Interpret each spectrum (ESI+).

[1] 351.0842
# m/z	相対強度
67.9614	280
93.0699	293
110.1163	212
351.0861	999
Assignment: Ion formula probably C18H16NaO6+. A better scan would help confirm this. RT = 186 s

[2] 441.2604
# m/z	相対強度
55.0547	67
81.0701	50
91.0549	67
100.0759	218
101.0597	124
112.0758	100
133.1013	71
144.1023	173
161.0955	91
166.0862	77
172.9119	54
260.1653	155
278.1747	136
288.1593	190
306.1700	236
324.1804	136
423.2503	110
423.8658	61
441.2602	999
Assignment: Mass differences fit H2O to 423.2503. By mass alone: 144.1023 C7H14NO2+, 133.1013 C10H13+, 112.0758 C6H10NO+, 101.0597 C5H9O2+, 100.0759 C5H10NO+, 81.0701 C6H9+, 55.0547 C4H7+. Formula candidates: C22H37N2O7+ (score 0.43, explains 75%). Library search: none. RT = 190 s

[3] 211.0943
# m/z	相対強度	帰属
67.0546	97	C5H7+
69.0339	58	C4H5O+
69.0702	92	C5H9+
79.0543	61	C6H7+
81.0337	274	C5H5O+
81.0703	149	C6H9+
83.0490	82	C5H7O+
83.0856	87	C6H11+
91.0545	105	C7H7+
93.0701	106	C7H9+
95.0492	87	C6H7O+
95.0854	90	C7H11+
97.0650	82	C6H9O+
105.0701	67	C8H9+
107.0859	74	C8H11+
109.0649	88	C7H9O+
111.0810	72	C7H11O+
115.0426	55
119.0853	118	C9H11+ (H5NaO4 lost)
133.1009	104
147.1170	187
149.0966	58
157.1019	106
165.0696	89
175.1122	176
183.0808	197
193.1225	163
211.0944	999	C9H16NaO4+ (precursor)
Assignment: Likely formula C9H16O4 ([M+Na]+, ion C9H16NaO4+). (p = 0.74). RT = 189 s.
Ranked candidates for C9H16O4 [M+Na]+: Azelaic acid, O=C(O)CCCCCCCC(=O)O (0.09); Suberic acid monomethyl ester, COC(=O)CCCCCCC(=O)O (0.04); not listed (0.87)

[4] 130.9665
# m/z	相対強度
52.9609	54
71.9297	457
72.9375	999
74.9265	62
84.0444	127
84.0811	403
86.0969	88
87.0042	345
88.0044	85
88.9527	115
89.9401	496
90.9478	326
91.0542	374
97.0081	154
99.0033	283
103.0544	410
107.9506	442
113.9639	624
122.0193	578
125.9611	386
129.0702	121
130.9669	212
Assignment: Probably not a sample metabolite as such: iron adduct ion, FeC2H5NO2+. (p = 0.97). RT = 182 s

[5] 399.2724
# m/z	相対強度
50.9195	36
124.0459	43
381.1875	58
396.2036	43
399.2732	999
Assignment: Ion formula probably C20H40NaO6+. A better scan would help confirm this. RT = 188 s

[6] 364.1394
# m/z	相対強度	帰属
107.0491	64	C7H7O+
136.0621	73
137.0458	106
145.0647	57	C10H9O+
221.0959	67	C16H13O+
225.0913	128	C15H13O2+
249.0912	137	C17H13O2+
267.1016	999	C17H15O3+ (CH7NO4 lost)
268.1043	49
285.1132	179	C17H17O4+ (CH5NO3 lost)
Assignment: The ion is C18H22NO7+. A better scan would help confirm this. (p = 0.93). RT = 180 s

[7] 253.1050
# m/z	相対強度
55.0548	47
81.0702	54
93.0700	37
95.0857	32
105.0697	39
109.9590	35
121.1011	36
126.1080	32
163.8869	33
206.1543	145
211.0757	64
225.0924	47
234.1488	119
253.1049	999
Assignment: By mass alone: 121.1011 C9H13+, 105.0697 C8H9+, 95.0857 C7H11+, 93.0700 C7H9+, 81.0702 C6H9+. No confident formula. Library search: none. RT = 182 s

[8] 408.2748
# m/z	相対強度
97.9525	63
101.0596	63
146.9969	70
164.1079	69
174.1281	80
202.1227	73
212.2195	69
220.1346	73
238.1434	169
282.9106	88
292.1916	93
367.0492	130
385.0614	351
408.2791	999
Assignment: By mass alone: 174.1281 C12H16N+, 101.0596 C5H9O2+. No confident formula. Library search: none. RT = 189 s

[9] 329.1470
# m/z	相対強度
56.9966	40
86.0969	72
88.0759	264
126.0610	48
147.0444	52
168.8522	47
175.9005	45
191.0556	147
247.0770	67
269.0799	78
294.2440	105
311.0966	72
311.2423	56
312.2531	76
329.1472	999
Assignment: Ion formula probably C16H22N2NaO4+. A better scan would help confirm this. RT = 186 s

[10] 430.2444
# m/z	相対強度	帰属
81.0703	127	C6H9+
84.0809	99	C5H10N+ tetrahydropyridinium (piperidine type)
91.8677	27
95.0856	24
99.0444	49	C5H7O2+
102.0912	88	C5H12NO+
115.0389	115	C5H7O3+
123.1170	323	C9H15+
124.1204	32
159.0654	319	C7H11O4+
176.0916	62	C7H14NO4+
216.1233	999	C10H18NO4+
217.1271	45
242.1389	45	C12H20NO4+
312.6900	20
349.1978	36
430.2443	228	C21H36NO8+ (precursor)
Assignment: [M+H]+ of C21H35NO8, probably COC(=O)CCC(=O)OCCN1C(C)(C)CC(OC(=O)CCC(=O)OC)CC1(C)C. Class: Carboxylic acids and derivatives. (p = 0.78). RT = 185 s.
Ranked candidates for C21H35NO8 [M+H]+: COC(=O)CCC(=O)OCCN1C(C)(C)CC(OC(=O)CCC(=O)OC)CC1(C)C (0.78); not listed (0.22)

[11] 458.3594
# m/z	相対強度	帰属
72.0814	120	C4H10N+
86.0966	199	C5H12N+
114.0913	298	C6H12NO+
140.1437	91	C9H18N+
199.1800	129	C11H23N2O+
216.2081	72	C11H26N3O+
270.0051	53
272.1515	56
292.0908	51
381.3134	61
440.3482	248	C24H46N3O4+ (H2O lost)
458.3584	999	C24H48N3O5+ (precursor)
Assignment: Ion formula probably C24H48N3O5+. (p = 0.51). RT = 188 s

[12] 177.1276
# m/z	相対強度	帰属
56.9653	161
69.0338	116	C4H5O+
81.0702	114	C6H9+ (C6H8O lost)
91.0546	104	C7H7+ (C5H10O lost)
93.0700	219	C7H9+ (C5H8O lost)
105.0700	111	C8H9+ (C4H8O lost)
107.0856	292	C8H11+ (C4H6O lost)
117.0334	66
119.0255	226
119.0853	108	C9H11+ (C3H6O lost)
121.0650	99	C8H9O+ (C4H8 lost)
121.1013	169	C9H13+ (C3H4O lost)
128.0306	180
130.0652	156
131.0689	79
131.0857	187	C10H11+ (C2H6O lost)
133.0230	395
133.1012	101	C10H13+ (C2H4O lost)
135.0800	223	C9H11O+ (C3H6 lost)
135.1169	128	C10H15+ (C2H2O lost)
142.0283	660
145.0286	113
145.0649	182
149.0595	74
149.0961	79	C10H13O+ (C2H4 lost)
149.1326	98	C11H17+ (CO lost)
159.1170	277	C12H15+ (H2O lost)
177.1275	999	C12H17O+ (precursor)
Assignment: The ion is C12H17O+. (p = 0.99). RT = 189 s

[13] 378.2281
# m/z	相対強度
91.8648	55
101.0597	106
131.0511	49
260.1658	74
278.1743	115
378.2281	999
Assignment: Ion formula probably C21H32NO5+. RT = 182 s

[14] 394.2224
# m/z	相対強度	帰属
55.0548	106	C4H7+
91.8693	90
101.0597	109	C5H9O2+
160.9714	79
235.1075	87
248.1655	149	C15H22NO2+
251.9782	79
275.9865	77
276.1595	121	C16H22NO3+
276.2813	70
294.1704	161	C16H24NO4+
394.2226	999	C21H32NO6+ (precursor)
Assignment: Ion formula probably C21H32NO6+. (p = 0.51). RT = 181 s.
Ranked candidates for C21H31NO6 [M+H]+: COc1ccc(CCC2(C(=O)O)CCCCN2C(=O)OC(C)(C)C)cc1OC (0.12); not listed (0.88)

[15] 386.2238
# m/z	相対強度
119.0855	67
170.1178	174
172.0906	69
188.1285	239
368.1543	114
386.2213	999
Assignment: Ion formula probably C25H28N3O+. A better scan would help confirm this. RT = 188 s

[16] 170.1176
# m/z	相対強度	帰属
56.9653	82
79.0545	48	C6H7+ (C3H9NO2 lost)
87.9299	48
95.0853	52	C7H11+ (C2H5NO2 lost)
110.0964	114	C7H12N+ (C2H4O2 lost)
115.0544	67
124.0756	61	C7H10NO+ (C2H6O lost)
135.0793	52
138.0914	999	C8H12NO+ (CH4O lost)
139.0949	49
152.0706	93
170.1175	372	C9H16NO2+ (precursor)
Assignment: Likely formula C9H15NO2 ([M+H]+, ion C9H16NO2+). (p = 0.72). RT = 182 s

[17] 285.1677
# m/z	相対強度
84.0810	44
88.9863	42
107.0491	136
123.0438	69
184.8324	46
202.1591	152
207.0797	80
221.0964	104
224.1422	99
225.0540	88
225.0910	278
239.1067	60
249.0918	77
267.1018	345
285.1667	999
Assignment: By mass alone: 123.0438 C7H7O2+, 107.0491 C7H7O+, 84.0810 C5H10N+. No confident formula. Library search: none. RT = 183 s

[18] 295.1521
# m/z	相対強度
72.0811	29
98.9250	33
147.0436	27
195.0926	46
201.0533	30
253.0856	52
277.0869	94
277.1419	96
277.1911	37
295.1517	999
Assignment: Ion formula probably C14H24NaO5+. Another ion of the same compound would help confirm this. RT = 180 s

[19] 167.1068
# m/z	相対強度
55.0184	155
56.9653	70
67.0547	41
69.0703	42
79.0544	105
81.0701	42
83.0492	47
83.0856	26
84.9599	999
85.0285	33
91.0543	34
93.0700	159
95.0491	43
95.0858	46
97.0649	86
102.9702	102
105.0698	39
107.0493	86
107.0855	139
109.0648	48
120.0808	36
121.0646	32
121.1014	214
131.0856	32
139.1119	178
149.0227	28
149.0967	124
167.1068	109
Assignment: The ion is C10H15O2+. RT = 183 s

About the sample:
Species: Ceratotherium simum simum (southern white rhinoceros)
Instrument: Q Exactive
Sex: female
Method: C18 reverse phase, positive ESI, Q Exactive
Setting: zoo
Material: feces
Latitude and longitude as deposited: 32.88 N, 117.23 W
Extract: methanol-water (1:1)
Health: healthy
Title: SD Zoo - Rhino fecal samples 2019
Keywords: Rhino, fecal
